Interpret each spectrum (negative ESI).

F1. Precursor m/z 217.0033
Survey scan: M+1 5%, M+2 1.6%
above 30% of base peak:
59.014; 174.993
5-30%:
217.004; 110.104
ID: Ion formula probably C4H9O8S-. Another ion of the same compound would help confirm this. (p = 0.73). Observed at 7.0 min. Energy setting: 77.
Peaks:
- 59.014 = C2H3O2-
- 174.993 = C2H7O7S- (loss of C2H2O)
- 217.004 = precursor

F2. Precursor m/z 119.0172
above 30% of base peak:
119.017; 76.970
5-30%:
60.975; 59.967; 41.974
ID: Ion formula probably C4H7O2S-. Class: Sulfonyls. (p = 0.51) The spectrum may be mixed. Observed at 6.9 min. Energy setting: 77.
Peaks:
- 60.975 = CHOS- (loss of C3H6O)
- 76.970 = CHO2S- (loss of C3H6)
- 119.017 = precursor

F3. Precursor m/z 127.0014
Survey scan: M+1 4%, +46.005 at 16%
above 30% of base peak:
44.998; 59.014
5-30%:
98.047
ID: Likely salt cluster ion: C3H4O4Na-. (p = 0.97). Observed at 6.8 min. Energy setting: 77.

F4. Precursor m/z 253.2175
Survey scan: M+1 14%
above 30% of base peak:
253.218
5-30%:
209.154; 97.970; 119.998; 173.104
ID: The ion is C16H29O2-. A better scan would help confirm this. Observed at 6.9 min. Energy setting: 77.

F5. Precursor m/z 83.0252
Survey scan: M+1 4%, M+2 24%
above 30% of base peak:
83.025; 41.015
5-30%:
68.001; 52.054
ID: C3H3N2O-; most likely C3H4N2O as [M-H]-. No structure assigned. (p = 0.78). Observed at 6.9 min. Energy setting: 77.
Ranked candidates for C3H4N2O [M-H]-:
- 28% 1,3-Dihydroimidazol-2-one, O=c1[nH]cc[nH]1
- 4% Cyanoacetamide, N#CCC(N)=O
- 68% other
Peaks:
- 68.001 = C2N2O-•
- 83.025 = precursor

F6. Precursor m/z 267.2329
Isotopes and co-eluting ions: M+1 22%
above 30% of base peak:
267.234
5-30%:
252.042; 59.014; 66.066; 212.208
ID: Ion formula probably C17H31O2-. A better scan would help confirm this. Observed at 6.9 min. Energy setting: 77.

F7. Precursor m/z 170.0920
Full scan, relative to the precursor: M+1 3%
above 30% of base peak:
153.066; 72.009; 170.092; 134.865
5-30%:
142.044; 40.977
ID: Neutral losses: NH3 to 153.066. No confident formula. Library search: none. Observed at 6.9 min. Energy setting: 77.

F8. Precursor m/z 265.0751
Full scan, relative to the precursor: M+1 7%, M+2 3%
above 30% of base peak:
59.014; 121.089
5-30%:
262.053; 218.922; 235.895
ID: The ion is C10H17O6S-. A better scan would help confirm this. Much of the strong signal is not assigned to this ion. Observed at 6.8 min. Energy setting: 77.

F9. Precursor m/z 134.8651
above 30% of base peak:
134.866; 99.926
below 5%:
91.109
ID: Reads as inorganic or metal-containing ion. A better scan would help confirm this. (p = 0.78) The spectrum may be mixed. Observed at 6.9 min. Energy setting: 77.

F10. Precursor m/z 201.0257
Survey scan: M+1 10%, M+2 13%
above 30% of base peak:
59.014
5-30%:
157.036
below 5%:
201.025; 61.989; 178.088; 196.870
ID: Candidate ion formulas, none certain: C5H13O4S2- (56% of fragment height). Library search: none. Observed at 6.9 min. Energy setting: 77.

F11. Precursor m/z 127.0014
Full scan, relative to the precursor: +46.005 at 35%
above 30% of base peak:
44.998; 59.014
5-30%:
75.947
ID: Likely salt cluster ion: C3H4O4Na-. A better scan would help confirm this. (p = 0.95). Observed at 6.9 min. Energy setting: 77.

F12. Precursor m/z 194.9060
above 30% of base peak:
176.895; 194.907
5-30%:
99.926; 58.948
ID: Reads as inorganic or metal-containing ion. A better scan would help confirm this. (p = 0.78). Observed at 6.9 min. Energy setting: 77.

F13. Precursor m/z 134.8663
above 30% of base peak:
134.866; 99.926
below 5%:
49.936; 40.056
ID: Reads as inorganic or metal-containing ion. A better scan would help confirm this. (p = 0.78) The spectrum may be mixed. Observed at 7.0 min. Energy setting: 77.

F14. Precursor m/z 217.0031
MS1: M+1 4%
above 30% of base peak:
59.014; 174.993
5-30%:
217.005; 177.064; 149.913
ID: Ion formula probably C4H9O8S-. Another ion of the same compound would help confirm this. (p = 0.69). Observed at 6.9 min. Energy setting: 77.
Peaks:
- 59.014 = C2H3O2-
- 174.993 = C2H7O7S- (loss of C2H2O)
- 217.005 = precursor

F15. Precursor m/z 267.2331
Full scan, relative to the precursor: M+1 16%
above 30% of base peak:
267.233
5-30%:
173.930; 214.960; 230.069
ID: Ion formula probably C17H31O2-. Observed at 6.9 min. Energy setting: 77.

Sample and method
MS platform: Thermo Orbitrap Exploris 240
Preparation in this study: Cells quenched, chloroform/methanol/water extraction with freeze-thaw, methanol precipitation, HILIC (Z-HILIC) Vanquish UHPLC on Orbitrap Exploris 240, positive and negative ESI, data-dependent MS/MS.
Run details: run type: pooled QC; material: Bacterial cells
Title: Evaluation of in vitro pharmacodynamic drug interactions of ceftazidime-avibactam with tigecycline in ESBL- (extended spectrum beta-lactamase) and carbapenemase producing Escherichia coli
